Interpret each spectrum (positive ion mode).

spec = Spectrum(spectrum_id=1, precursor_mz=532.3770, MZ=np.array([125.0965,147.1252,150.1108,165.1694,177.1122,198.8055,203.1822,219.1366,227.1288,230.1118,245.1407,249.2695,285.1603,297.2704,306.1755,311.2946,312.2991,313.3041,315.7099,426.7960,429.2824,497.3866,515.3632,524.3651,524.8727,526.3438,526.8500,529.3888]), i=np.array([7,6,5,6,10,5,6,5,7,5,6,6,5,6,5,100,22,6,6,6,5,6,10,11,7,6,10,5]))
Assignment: Ranked ion formulas (unconfirmed): C28H55NO6P+ (score 0.23, explains 53%). Low-mass fragments fit 147.1252 C5H15N4O+. Eluted at 491 s.

spec = Spectrum(spectrum_id=2, precursor_mz=362.3266, MZ=np.array([94.0430,97.1019,106.0351,113.1347,123.1140,127.1122,147.0647,151.0937,164.0826,185.9906,237.0352,239.2399,240.2383,283.2095,283.2629,284.2662,326.3015,343.1613,345.2990,346.3004,362.3277]), i=np.array([5,5,4,4,4,5,4,5,4,6,4,12,5,5,100,23,5,5,17,16,4]), label=["","C7H13+","","","","C8H15O+","C6H11O4+","","","","","","","","C18H35O2+ loss of C2H9NO2","","","","C20H41O4+ loss of NH3","","precursor"])
Assignment: C20H44NO4+; most likely C20H40O4 as [M+NH4]+. No structure assigned. Class: Fatty Acyls. Estimated probability 0.75. Eluted at 478 s.
Structure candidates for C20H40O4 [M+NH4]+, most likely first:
- 2-(2-hydroxyethoxy)ethyl hexadecanoate, CCCCCCCCCCCCCCCC(=O)OCCOCCO (0.44)
- 14-(1-hydroxyethoxy)-3,3,14-trimethylpentadecanoic acid, CC(O)OC(C)(C)CCCCCCCCCCC(C)(C)CC(=O)O (0.05)
- something else (0.51)

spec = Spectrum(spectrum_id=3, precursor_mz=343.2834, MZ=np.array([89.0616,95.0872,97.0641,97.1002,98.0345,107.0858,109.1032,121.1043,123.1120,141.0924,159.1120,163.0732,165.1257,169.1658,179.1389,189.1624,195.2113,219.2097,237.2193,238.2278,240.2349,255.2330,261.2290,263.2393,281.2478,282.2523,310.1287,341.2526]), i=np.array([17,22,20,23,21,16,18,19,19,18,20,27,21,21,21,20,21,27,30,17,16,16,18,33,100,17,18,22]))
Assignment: Tentative composition C20H39O4+. Much of the strong signal is not assigned to this ion. Eluted at 451 s.

spec = Spectrum(spectrum_id=4, precursor_mz=500.4298, MZ=np.array([76.0759,81.0701,85.0594,90.9783,95.0852,101.0594,102.0596,111.0450,129.0517,132.9606,135.8854,147.8568,167.1375,188.1282,189.1337,200.2095,201.1613,206.1370,207.1459,221.1334,240.2509,289.1827,328.8098,481.3660,482.4066,487.3992,497.3904,500.4307]), i=np.array([7,7,6,9,7,6,7,6,6,6,7,6,6,100,15,6,7,17,6,7,6,6,6,6,6,10,7,56]), label=["C3H10NO+","C6H9+","","","C7H11+","C5H9O2+","","C6H7O2+","","","","","","C9H18NO3+","","","","C9H20NO4+","","","","","","","","","","precursor"])
Assignment: Tentative composition C29H58NO5+. Estimated probability 0.60. Eluted at 542 s.

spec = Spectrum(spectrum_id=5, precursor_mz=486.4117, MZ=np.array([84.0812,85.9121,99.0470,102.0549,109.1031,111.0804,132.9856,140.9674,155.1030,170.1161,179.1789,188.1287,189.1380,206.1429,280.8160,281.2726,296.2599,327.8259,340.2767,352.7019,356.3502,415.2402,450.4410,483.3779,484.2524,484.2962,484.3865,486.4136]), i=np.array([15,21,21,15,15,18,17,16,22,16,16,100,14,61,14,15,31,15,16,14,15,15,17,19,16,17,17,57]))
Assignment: Low-mass fragments fit 102.0549 C4H8NO2+, 84.0812 C5H10N+. Eluted at 527 s.

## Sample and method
Organism: Homo sapiens
Instrument: maXis
Treatment: personal products resumed
Clinical group: healthy
Method: C18 positive ESI, maXis Q-TOF
Material: skin swab, Face
Time: week 9
Study: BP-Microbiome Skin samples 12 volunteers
